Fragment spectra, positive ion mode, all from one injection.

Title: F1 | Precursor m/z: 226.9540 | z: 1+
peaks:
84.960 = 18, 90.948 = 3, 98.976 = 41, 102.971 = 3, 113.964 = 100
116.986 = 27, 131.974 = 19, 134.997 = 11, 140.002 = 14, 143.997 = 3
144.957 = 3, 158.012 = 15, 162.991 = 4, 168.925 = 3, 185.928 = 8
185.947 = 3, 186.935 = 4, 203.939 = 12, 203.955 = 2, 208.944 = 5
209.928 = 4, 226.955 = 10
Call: Likely inorganic or metal-containing ion. tR 14 s.

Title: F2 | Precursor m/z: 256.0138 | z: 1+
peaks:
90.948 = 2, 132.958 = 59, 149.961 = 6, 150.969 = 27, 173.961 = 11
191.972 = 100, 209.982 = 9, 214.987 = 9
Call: Likely inorganic or metal-containing ion. tR 9 s.

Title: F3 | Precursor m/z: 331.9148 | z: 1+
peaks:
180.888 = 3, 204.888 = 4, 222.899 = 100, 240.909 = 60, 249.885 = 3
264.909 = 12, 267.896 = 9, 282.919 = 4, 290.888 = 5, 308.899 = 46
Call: Likely inorganic or metal-containing ion. tR 3 s.

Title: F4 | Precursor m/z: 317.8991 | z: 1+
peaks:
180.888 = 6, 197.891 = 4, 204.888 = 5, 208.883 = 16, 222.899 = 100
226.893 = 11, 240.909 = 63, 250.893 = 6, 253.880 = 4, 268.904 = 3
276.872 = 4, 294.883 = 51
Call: Likely inorganic or metal-containing ion. tR 8 s.

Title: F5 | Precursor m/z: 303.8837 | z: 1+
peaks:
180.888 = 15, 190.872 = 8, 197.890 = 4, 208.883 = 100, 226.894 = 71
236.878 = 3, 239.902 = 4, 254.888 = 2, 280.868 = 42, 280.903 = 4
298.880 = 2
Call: Likely inorganic or metal-containing ion. tR 3 s.

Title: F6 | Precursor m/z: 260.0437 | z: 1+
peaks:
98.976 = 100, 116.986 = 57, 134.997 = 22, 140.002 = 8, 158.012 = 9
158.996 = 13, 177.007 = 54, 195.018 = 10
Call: Probably not a sample metabolite as such: calcium adduct ion, CaC8H14NO6+. tR 54 s.

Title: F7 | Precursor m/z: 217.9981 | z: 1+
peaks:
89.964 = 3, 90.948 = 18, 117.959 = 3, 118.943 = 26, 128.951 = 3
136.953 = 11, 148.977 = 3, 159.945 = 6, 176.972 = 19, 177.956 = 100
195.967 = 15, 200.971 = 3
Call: Likely inorganic or metal-containing ion. tR 14 s.

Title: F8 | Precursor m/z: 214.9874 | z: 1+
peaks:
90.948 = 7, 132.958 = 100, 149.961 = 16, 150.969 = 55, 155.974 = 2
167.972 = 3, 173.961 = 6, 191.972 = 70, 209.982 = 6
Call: Likely inorganic or metal-containing ion. tR 8 s.

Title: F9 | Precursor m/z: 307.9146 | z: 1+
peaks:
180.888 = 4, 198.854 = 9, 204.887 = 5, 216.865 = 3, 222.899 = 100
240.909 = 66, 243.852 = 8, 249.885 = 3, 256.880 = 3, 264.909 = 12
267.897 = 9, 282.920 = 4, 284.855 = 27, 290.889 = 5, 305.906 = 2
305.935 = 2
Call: Likely inorganic or metal-containing ion. tR 13 s.

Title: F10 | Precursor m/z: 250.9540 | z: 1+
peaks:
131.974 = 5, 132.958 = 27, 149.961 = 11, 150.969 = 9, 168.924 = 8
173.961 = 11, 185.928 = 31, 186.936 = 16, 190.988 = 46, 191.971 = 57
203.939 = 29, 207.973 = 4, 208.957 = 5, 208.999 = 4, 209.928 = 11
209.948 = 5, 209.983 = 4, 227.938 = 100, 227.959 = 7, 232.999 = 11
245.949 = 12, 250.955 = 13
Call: Likely inorganic or metal-containing ion. tR 10 s.

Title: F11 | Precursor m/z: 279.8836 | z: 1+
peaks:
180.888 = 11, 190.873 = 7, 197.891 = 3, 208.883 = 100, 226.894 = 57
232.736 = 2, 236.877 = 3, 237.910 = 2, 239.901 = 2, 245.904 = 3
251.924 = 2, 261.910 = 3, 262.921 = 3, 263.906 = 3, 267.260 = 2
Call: Likely inorganic or metal-containing ion. tR 14 s.

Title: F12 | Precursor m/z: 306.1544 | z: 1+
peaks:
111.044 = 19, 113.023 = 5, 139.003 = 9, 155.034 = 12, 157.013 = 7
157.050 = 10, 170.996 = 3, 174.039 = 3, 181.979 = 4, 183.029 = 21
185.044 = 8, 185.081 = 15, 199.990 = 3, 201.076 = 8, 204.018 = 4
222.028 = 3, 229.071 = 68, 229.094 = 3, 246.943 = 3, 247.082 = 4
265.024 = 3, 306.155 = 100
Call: Best ion formula, uncertain: C13H24NO7+. tR 59 s.
Peaks:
111.044 = C6H7O2+
113.023 = C5H5O3+
155.034 = C7H7O4+
157.013 = C6H5O5+
157.050 = C7H9O4+
174.039 = C6H8NO5+
185.081 = C9H13O4+
201.076 = C9H13O5+
229.071 = C10H13O6+
247.082 = C10H15O7+
306.155 = C13H24NO7+ precursor

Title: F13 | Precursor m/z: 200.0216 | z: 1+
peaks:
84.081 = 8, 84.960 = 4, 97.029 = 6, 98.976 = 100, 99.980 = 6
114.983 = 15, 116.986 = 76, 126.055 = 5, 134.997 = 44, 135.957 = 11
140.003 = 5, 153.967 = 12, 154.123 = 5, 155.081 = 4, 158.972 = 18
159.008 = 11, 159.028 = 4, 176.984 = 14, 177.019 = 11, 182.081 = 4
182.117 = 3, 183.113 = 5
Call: Likely inorganic or metal-containing ion. This scan alone may not settle the call. tR 61 s.

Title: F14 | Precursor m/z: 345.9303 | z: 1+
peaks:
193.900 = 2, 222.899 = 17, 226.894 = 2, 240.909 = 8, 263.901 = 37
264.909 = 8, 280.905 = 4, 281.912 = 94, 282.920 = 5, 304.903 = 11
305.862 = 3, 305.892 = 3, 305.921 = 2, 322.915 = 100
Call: Likely inorganic or metal-containing ion. tR 9 s.

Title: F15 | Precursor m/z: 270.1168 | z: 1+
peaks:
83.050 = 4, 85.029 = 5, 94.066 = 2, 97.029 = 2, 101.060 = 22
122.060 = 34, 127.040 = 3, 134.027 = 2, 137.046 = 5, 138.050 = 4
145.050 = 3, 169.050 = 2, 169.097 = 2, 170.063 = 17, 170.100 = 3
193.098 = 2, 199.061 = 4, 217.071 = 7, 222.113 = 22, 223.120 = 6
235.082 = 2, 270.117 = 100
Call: Formula candidates: C13H20NO3S+, score 0.44. Fragments with one fitting formula: 127.040 C6H7O3+, 85.029 C4H5O2+, 83.050 C5H7O+. tR 60 s.

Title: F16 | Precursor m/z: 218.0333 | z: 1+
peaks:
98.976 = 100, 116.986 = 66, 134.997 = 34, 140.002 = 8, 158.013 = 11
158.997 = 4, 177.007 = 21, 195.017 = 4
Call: Likely inorganic or metal-containing ion. tR 53 s.

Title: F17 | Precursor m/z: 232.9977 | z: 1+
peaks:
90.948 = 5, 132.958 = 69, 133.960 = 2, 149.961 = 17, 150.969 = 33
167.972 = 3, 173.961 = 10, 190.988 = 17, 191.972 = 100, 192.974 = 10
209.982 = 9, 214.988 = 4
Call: Likely inorganic or metal-containing ion. tR 4 s.

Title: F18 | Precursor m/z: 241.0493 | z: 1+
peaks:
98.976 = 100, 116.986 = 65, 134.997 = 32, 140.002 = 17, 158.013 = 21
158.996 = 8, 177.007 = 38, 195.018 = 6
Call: Probably not a sample metabolite as such: calcium adduct ion, CaC8H13N2O4+. tR 54 s.

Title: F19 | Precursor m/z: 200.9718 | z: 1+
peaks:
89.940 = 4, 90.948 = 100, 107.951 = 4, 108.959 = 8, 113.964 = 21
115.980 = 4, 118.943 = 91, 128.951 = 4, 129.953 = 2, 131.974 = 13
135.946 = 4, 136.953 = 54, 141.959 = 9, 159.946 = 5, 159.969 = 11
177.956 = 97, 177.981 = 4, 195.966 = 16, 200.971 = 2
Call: Likely inorganic or metal-containing ion. tR 8 s.

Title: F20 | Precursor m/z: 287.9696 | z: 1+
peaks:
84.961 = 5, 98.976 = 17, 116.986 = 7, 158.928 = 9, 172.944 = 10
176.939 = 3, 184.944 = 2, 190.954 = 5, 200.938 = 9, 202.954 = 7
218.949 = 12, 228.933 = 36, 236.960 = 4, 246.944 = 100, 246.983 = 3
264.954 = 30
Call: Likely inorganic or metal-containing ion. tR 55 s.

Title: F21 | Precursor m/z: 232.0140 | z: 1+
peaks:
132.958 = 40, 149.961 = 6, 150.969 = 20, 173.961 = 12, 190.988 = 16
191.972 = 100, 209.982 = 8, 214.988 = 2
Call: Likely inorganic or metal-containing ion. tR 4 s.

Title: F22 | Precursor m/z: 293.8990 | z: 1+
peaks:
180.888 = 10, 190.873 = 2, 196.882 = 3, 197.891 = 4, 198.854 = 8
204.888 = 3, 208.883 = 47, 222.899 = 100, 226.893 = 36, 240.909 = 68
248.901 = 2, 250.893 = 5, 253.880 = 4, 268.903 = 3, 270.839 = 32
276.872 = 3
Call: Likely inorganic or metal-containing ion. tR 16 s.

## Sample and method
Species: Mus musculus
Mass spectrometer: Q Exactive
Study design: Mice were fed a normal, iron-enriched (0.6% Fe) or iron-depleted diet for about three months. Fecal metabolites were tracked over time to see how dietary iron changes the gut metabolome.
Material: feces
Health: healthy
Method: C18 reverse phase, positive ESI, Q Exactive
Treatment: normal chow diet (control)
Time: day 54
Extract: methanol-water (4:1)
Study: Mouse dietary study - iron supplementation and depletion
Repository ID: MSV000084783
